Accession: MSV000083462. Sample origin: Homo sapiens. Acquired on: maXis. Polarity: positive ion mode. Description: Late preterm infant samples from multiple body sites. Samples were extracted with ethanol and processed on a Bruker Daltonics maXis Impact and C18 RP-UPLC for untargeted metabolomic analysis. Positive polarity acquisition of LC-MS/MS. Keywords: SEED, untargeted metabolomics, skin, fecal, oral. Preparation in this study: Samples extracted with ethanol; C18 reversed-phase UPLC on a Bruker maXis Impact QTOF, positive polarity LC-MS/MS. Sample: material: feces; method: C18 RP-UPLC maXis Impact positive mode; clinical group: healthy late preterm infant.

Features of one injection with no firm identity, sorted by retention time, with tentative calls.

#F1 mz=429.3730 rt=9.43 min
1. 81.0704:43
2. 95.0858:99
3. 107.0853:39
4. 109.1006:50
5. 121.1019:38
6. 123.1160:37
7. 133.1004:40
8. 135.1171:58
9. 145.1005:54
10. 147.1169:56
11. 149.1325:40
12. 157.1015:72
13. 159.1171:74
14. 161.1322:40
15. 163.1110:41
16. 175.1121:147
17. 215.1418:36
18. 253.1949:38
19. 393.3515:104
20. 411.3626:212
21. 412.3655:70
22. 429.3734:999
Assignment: Tentatively CCC(CCC(C)C1CCC2C3C(=O)C=C4CC(O)CCC4(C)C3CCC12C)C(C)C or a related isomer (C29H48O2, [M+H]+).
Candidates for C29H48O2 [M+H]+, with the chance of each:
- CCC(CCC(C)C1CCC2C3C(=O)C=C4CC(O)CCC4(C)C3CCC12C)C(C)C: 0.24
- 6alpha-hydroxystigmast-4-en-3-one, CCC(CCC(C)C1CCC2C3CC(O)C4=CC(=O)CCC4(C)C3CCC12C)C(C)C: 0.10
- CCC(CCC(C)C1CCC2C3C(C=O)=C4CC(O)CCC4(C)C3CCC12C)C(C)C: 0.05
- other: 0.61
Peaks:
- 81.0704 = C6H9+
- 95.0858 = C7H11+
- 107.0853 = C8H11+
- 109.1006 = C8H13+
- 121.1019 = C9H13+
- 123.1160 = C9H15+
- 133.1004 = C10H13+
- 135.1171 = C10H15+
- 145.1005 = C11H13+
- 147.1169 = C11H15+
- 149.1325 = C11H17+
- 157.1015 = C12H13+
- 159.1171 = C12H15+
- 161.1322 = C12H17+
- 163.1110 = C11H15O+
- 175.1121 = C12H15O+
- 215.1418 = C15H19O+
- 393.3515 = C29H45+ (2 H2O lost)
- 411.3626 = C29H47O+ (H2O lost)
- 429.3734 = precursor

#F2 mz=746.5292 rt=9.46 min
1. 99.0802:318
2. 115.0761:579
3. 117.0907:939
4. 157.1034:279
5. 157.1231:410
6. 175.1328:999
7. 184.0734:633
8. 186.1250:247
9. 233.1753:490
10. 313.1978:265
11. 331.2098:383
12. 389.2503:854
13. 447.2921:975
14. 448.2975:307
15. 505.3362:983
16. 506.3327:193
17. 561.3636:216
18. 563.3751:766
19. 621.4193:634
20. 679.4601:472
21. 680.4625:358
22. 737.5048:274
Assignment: Low-mass fragments fit 157.1231 C9H17O2+, 115.0761 C6H11O2+.

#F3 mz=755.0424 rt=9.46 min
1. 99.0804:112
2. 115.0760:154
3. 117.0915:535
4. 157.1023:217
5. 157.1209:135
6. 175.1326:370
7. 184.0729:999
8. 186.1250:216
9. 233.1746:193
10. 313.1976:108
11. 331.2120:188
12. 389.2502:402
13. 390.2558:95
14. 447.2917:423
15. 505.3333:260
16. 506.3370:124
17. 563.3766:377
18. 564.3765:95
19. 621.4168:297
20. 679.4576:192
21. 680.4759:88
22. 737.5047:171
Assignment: Low-mass fragments fit 157.1023 C12H13+, 115.0760 C6H11O2+.

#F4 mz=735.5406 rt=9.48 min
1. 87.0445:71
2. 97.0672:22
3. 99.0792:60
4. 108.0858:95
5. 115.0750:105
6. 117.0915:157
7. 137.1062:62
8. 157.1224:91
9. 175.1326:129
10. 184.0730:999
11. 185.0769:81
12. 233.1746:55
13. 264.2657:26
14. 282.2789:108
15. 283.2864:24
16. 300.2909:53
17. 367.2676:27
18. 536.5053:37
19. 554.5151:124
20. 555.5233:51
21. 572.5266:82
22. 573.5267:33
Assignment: Best ion formula, uncertain: C42H76N2O6P+. A better scan would help confirm this.
Peaks:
- 87.0445 = C4H7O2+
- 115.0750 = C6H11O2+
- 117.0915 = C6H13O2+
- 157.1224 = C9H17O2+
- 175.1326 = C9H19O3+
- 184.0730 = C5H15NO4P+
- 282.2789 = C18H36NO+
- 300.2909 = C18H38NO2+

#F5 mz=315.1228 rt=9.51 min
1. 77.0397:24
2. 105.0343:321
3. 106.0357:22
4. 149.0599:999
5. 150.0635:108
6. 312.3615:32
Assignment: Likely Diethylene glycol dibenzoate, O=C(OCCOCCOC(=O)c1ccccc1)c1ccccc1 or a close isomer (C18H18O5, [M+H]+).
Candidates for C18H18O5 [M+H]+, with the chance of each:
- Diethylene glycol dibenzoate, O=C(OCCOCCOC(=O)c1ccccc1)c1ccccc1: 0.42
- other: 0.58
Peaks:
- 105.0343 = C7H5O+
- 149.0599 = C9H9O2+

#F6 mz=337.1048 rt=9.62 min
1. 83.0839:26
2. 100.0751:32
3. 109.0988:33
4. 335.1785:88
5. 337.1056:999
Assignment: Best ion formula, uncertain: C18H18NaO5+.

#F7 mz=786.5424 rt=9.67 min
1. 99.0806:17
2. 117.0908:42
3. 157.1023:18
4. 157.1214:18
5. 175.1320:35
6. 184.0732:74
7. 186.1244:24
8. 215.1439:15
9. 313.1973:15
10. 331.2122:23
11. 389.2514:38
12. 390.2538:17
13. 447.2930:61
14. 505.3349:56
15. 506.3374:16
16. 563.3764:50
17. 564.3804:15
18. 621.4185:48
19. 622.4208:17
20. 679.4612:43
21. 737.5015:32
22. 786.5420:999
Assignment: Best ion formula, uncertain: C44H78NNaO7P+. Another ion of the same compound would help confirm this.
Peaks:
- 99.0806 = C6H11O+
- 117.0908 = C6H13O2+
- 157.1023 = C12H13+
- 157.1214 = C9H17O2+
- 175.1320 = C9H19O3+
- 186.1244 = C11H17NNa+
- 215.1439 = C15H19O+
- 621.4185 = C35H60NO6P+•
- 679.4612 = C38H66NO7P+•
- 786.5420 = precursor

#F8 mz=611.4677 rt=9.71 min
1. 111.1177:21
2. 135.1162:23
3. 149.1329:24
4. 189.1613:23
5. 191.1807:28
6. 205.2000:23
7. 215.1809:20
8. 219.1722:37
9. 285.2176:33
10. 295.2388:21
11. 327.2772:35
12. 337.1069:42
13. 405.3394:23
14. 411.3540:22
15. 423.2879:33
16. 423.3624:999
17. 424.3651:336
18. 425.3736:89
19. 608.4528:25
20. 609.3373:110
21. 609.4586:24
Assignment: Likely formula C39H62O5 ([M+H]+, ion C39H63O5+). A better scan would help confirm this.
Peaks:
- 423.3624 = C30H47O+
